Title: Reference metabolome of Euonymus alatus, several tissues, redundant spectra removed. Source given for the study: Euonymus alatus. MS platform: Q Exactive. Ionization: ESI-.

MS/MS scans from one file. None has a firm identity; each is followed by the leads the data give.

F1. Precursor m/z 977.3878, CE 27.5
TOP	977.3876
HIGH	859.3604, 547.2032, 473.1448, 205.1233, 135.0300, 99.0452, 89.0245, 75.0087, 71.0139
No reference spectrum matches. Formula: undetermined. Low-mass fragments fit 99.0452 C5H7O2-, 89.0245 C3H5O3-, 75.0087 C2H3O3-, 71.0139 C3H3O2-.

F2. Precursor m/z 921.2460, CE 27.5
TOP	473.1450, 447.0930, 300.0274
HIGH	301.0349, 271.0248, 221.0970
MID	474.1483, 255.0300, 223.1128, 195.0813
Tentative composition C45H45O21-. (p = 0.58).
Assigned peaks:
  m/z 195.0813 C14H11O-
  m/z 221.0970 C16H13O-
  m/z 223.1128 C16H15O-
  m/z 300.0274 C15H8O7-•
  m/z 447.0930 C21H19O11-
  m/z 473.1450 C24H25O10-

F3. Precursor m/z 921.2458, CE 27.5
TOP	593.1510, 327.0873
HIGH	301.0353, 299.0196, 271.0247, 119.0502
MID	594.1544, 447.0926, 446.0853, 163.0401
Tentative composition C45H45O21-. (p = 0.76).
Assigned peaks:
  m/z 119.0502 C8H7O-
  m/z 163.0401 C9H7O3-
  m/z 301.0353 C15H9O7-
  m/z 327.0873 C18H15O6-
  m/z 446.0853 C21H18O11-•
  m/z 593.1510 C27H29O15-
